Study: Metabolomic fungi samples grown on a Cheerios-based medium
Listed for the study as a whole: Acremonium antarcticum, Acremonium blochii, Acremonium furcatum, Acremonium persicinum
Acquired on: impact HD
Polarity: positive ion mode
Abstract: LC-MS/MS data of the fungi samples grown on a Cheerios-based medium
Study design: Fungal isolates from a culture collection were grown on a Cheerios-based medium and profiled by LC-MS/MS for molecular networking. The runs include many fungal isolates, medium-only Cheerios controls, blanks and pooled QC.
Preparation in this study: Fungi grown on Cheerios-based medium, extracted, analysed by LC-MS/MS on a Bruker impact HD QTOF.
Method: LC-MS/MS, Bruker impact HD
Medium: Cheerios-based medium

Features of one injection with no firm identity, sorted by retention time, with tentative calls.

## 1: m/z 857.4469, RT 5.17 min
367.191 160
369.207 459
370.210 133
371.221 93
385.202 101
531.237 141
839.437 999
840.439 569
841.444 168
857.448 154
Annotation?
Ion formula probably C50H65O12+.
Assigned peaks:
- 367.191 = C23H27O4+
- 369.207 = C23H29O4+
- 371.221 = C23H31O4+
- 385.202 = C23H29O5+
- 531.237 = C32H35O7+
- 839.437 = C50H63O11+ (H2O lost)
- 857.448 = precursor

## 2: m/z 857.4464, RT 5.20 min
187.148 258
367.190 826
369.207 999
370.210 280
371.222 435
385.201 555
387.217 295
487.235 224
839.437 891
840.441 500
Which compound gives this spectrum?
Ion formula probably C50H65O12+.
Assigned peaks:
- 187.148 = C14H19+
- 367.190 = C23H27O4+
- 369.207 = C23H29O4+
- 371.222 = C23H31O4+
- 385.201 = C23H29O5+
- 387.217 = C23H31O5+
- 487.235 = C27H35O8+
- 839.437 = C50H63O11+ (H2O lost)

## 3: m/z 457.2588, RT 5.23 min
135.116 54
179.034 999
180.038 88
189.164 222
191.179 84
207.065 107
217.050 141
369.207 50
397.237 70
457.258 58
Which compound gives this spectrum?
Ion formula probably C27H37O6+.
Assigned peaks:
- 135.116 = C10H15+
- 179.034 = C9H7O4+
- 189.164 = C14H21+
- 191.179 = C14H23+
- 207.065 = C11H11O4+
- 217.050 = C12H9O4+
- 369.207 = C23H29O4+ (C4H8O2 lost)
- 397.237 = C25H33O4+ (C2H4O2 lost)
- 457.258 = precursor

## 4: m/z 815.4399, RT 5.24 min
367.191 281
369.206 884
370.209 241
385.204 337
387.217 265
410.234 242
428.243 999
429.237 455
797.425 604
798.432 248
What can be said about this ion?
Ion formula probably C48H63O11+.
Assigned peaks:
- 367.191 = C23H27O4+
- 369.206 = C23H29O4+
- 385.204 = C16H33O10+
- 387.217 = C23H31O5+
- 797.425 = C48H61O10+ (H2O lost)

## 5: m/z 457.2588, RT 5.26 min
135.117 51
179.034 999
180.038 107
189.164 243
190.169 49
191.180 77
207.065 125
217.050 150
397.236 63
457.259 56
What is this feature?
Ion formula probably C27H37O6+.
Assigned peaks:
- 135.117 = C10H15+
- 179.034 = C9H7O4+
- 189.164 = C14H21+
- 191.180 = C14H23+
- 207.065 = C11H11O4+
- 217.050 = C12H9O4+
- 397.236 = C25H33O4+ (C2H4O2 lost)
- 457.259 = precursor

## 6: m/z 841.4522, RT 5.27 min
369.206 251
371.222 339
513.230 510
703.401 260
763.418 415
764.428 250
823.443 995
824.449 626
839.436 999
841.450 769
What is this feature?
Neutral losses: H2O to 823.443.

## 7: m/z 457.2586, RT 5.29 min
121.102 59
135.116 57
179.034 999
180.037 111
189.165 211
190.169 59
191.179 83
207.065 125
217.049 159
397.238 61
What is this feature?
Ion formula probably C27H37O6+.
Assigned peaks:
- 121.102 = C9H13+
- 135.116 = C10H15+
- 179.034 = C9H7O4+
- 189.165 = C14H21+
- 191.179 = C14H23+
- 207.065 = C11H11O4+
- 217.049 = C12H9O4+
- 397.238 = C25H33O4+ (C2H4O2 lost)

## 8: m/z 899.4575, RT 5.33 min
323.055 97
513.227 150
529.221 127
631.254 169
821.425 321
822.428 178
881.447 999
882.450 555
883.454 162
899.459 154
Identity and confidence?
Likely formula C52H66O13 ([M+H]+, ion C52H67O13+).
Assigned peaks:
- 323.055 = C18H11O6+
- 513.227 = C32H33O6+
- 529.221 = C32H33O7+
- 631.254 = C36H39O10+
- 821.425 = C50H61O10+ (C2H6O3 lost)
- 881.447 = C52H65O12+ (H2O lost)
- 899.459 = precursor

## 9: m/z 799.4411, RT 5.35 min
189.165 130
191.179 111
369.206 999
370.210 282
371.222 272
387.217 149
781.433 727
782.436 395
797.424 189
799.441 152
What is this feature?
Likely formula C48H62O10 ([M+H]+, ion C48H63O10+).
Assigned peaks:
- 189.165 = C14H21+
- 191.179 = C14H23+
- 369.206 = C23H29O4+
- 371.222 = C23H31O4+
- 387.217 = C23H31O5+
- 781.433 = C48H61O9+ (H2O lost)
- 799.441 = precursor

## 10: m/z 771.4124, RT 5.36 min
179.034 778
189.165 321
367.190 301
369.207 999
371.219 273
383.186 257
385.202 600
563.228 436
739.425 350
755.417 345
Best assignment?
Not annotated.

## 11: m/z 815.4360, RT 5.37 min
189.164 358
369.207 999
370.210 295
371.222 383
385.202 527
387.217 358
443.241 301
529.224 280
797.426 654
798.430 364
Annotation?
Likely formula C48H62O11 ([M+H]+, ion C48H63O11+).
Assigned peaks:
- 189.164 = C14H21+
- 369.207 = C23H29O4+
- 371.222 = C23H31O4+
- 385.202 = C23H29O5+
- 387.217 = C23H31O5+
- 443.241 = C26H35O6+
- 529.224 = C32H33O7+
- 797.426 = C48H61O10+ (H2O lost)

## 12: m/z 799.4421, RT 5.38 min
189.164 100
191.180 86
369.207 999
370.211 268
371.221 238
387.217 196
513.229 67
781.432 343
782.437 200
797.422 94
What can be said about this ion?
Likely formula C48H62O10 ([M+H]+, ion C48H63O10+).
Assigned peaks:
- 189.164 = C14H21+
- 191.180 = C14H23+
- 369.207 = C23H29O4+
- 371.221 = C23H31O4+
- 387.217 = C23H31O5+
- 513.229 = C32H33O6+
- 781.432 = C48H61O9+ (H2O lost)

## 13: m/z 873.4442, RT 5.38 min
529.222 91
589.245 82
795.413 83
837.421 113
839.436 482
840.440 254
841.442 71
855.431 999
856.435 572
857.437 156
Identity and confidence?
Neutral losses: H2O to 855.431, 2 H2O to 837.421.

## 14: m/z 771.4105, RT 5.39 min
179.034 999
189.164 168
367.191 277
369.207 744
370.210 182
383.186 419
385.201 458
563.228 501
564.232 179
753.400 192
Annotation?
Neutral losses: H2O to 753.400.

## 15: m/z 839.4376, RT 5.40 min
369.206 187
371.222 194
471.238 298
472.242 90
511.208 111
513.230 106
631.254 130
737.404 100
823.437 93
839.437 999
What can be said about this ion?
No confident match or formula.

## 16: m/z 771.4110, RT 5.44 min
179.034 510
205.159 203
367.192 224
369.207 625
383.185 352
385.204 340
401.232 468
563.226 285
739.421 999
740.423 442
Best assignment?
Not annotated.

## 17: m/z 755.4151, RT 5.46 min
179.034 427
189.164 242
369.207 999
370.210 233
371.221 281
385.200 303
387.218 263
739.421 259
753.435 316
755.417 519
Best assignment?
Ion formula probably C46H59O9+.
Assigned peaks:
- 179.034 = C9H7O4+
- 189.164 = C14H21+
- 369.207 = C23H29O4+
- 371.221 = C23H31O4+
- 385.200 = C23H29O5+
- 387.218 = C23H31O5+
- 755.417 = precursor

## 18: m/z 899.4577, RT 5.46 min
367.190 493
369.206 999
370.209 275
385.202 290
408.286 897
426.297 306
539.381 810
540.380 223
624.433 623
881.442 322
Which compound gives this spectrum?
Ion formula probably C52H67O13+. This scan alone may not settle the call.
Assigned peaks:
- 367.190 = C23H27O4+
- 369.206 = C23H29O4+
- 385.202 = C23H29O5+
- 881.442 = C52H65O12+ (H2O lost)

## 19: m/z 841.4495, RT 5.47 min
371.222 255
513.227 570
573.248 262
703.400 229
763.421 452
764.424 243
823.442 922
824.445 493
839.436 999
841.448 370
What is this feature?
Neutral losses: H2O to 823.442.

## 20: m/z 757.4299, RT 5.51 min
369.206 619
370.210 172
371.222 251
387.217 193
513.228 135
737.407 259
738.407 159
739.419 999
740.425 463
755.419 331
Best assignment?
Likely formula C46H60O9 ([M+H]+, ion C46H61O9+).
Assigned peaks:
- 369.206 = C23H29O4+
- 371.222 = C23H31O4+
- 387.217 = C23H31O5+
- 513.228 = C32H33O6+
- 739.419 = C46H59O8+ (H2O lost)

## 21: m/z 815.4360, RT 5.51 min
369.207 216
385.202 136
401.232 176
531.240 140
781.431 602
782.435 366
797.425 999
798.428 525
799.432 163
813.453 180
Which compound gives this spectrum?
Ion formula probably C49H59N4O7+.
Possible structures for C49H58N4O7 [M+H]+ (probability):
- C=Cc1c(C)c2cc3nc(cc4[nH]c(cc5nc(cc1[nH]2)C(C)=C5CCC(=O)O)c(CCC(=O)O)c4C=O)C(C)=C3C(O)CCC=C(CO)CCC=C(C)CCC=C(C)C 0.14
- something else 0.86
Assigned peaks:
- 797.425 = C49H57N4O6+ (H2O lost)

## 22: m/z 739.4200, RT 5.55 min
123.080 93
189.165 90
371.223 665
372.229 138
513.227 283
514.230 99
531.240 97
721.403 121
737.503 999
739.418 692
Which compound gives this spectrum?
Ion formula probably C46H59O8+. This ion alone may not settle the call.

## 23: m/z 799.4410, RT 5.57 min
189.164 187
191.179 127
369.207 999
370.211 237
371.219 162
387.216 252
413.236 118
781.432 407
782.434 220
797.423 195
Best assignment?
Likely formula C48H62O10 ([M+H]+, ion C48H63O10+).
Assigned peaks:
- 189.164 = C14H21+
- 191.179 = C14H23+
- 369.207 = C23H29O4+
- 371.219 = C23H31O4+
- 387.216 = C23H31O5+
- 413.236 = C18H37O10+
- 781.432 = C48H61O9+ (H2O lost)

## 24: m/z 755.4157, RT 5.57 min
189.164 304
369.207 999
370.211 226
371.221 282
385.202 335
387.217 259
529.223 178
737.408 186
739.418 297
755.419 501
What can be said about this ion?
Ion formula probably C46H59O9+.
Assigned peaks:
- 189.164 = C14H21+
- 369.207 = C23H29O4+
- 371.221 = C23H31O4+
- 385.202 = C23H29O5+
- 387.217 = C23H31O5+
- 529.223 = C32H33O7+
- 737.408 = C46H57O8+ (H2O lost)
- 755.419 = precursor

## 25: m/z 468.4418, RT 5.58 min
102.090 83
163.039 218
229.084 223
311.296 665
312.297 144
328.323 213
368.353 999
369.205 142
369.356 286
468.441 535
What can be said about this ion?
Ion formula probably C29H58NO3+.
Assigned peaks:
- 311.296 = C20H39O2+ (C9H19NO lost)
- 328.323 = C20H42NO2+ (C9H16O lost)
- 368.353 = C23H46NO2+ (C6H12O lost)
- 468.441 = precursor

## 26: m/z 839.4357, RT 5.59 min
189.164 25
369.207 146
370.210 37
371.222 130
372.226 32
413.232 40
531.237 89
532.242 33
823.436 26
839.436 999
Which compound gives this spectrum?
Ion formula probably C50H63O11+. This ion alone may not settle the call.
Assigned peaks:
- 189.164 = C14H21+
- 369.207 = C23H29O4+
- 371.222 = C23H31O4+
- 413.232 = C25H33O5+
- 531.237 = C32H35O7+
- 839.436 = precursor

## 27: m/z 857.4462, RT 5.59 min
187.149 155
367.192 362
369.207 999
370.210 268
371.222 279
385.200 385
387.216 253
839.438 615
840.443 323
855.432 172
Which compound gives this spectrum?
Ion formula probably C50H65O12+.
Assigned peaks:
- 367.192 = C23H27O4+
- 369.207 = C23H29O4+
- 371.222 = C23H31O4+
- 385.200 = C23H29O5+
- 387.216 = C23H31O5+
- 839.438 = C50H63O11+ (H2O lost)

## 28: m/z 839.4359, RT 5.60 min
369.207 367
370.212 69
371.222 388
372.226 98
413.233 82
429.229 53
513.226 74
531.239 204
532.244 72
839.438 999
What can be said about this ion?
Ion formula probably C50H63O11+. This ion alone may not settle the call.
Assigned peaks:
- 369.207 = C23H29O4+
- 371.222 = C23H31O4+
- 413.233 = C25H33O5+
- 513.226 = C32H33O6+
- 531.239 = C32H35O7+
- 839.438 = precursor

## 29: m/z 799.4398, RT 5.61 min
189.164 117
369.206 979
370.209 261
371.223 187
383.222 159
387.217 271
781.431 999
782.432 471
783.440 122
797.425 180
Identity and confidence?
Likely formula C48H62O10 ([M+H]+, ion C48H63O10+).
Assigned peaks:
- 189.164 = C14H21+
- 369.206 = C23H29O4+
- 371.223 = C23H31O4+
- 383.222 = C24H31O4+
- 387.217 = C23H31O5+
- 781.431 = C48H61O9+ (H2O lost)

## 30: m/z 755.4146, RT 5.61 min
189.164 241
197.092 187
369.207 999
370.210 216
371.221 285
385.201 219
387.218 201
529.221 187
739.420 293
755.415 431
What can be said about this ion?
Ion formula probably C46H59O9+.
Assigned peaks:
- 189.164 = C14H21+
- 369.207 = C23H29O4+
- 371.221 = C23H31O4+
- 385.201 = C23H29O5+
- 387.218 = C23H31O5+
- 529.221 = C32H33O7+
- 755.415 = precursor

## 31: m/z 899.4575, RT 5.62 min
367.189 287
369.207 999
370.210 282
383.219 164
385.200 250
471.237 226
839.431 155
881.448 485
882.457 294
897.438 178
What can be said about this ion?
Ion formula probably C52H67O13+.
Assigned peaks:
- 367.189 = C23H27O4+
- 369.207 = C23H29O4+
- 383.219 = C24H31O4+
- 385.200 = C23H29O5+
- 471.237 = C27H35O7+
- 839.431 = C50H63O11+ (C2H4O2 lost)
- 881.448 = C52H65O12+ (H2O lost)

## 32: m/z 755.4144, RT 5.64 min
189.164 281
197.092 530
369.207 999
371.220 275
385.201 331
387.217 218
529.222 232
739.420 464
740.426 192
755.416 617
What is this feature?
Ion formula probably C46H59O9+.
Assigned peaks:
- 189.164 = C14H21+
- 369.207 = C23H29O4+
- 371.220 = C23H31O4+
- 385.201 = C23H29O5+
- 387.217 = C23H31O5+
- 529.222 = C32H33O7+
- 755.416 = precursor

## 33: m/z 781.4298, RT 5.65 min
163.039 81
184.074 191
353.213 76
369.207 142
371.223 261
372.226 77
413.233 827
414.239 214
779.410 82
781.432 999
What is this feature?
Ion formula probably C48H61O9+. This ion alone may not settle the call.
Assigned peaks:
- 163.039 = C9H7O3+
- 353.213 = C23H29O3+
- 369.207 = C23H29O4+
- 371.223 = C23H31O4+
- 413.233 = C25H33O5+
- 781.432 = precursor

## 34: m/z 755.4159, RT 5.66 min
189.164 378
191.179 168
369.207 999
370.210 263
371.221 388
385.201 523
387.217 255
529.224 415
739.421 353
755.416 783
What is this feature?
Ion formula probably C46H59O9+.
Assigned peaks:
- 189.164 = C14H21+
- 191.179 = C14H23+
- 369.207 = C23H29O4+
- 371.221 = C23H31O4+
- 385.201 = C23H29O5+
- 387.217 = C23H31O5+
- 529.224 = C32H33O7+
- 755.416 = precursor
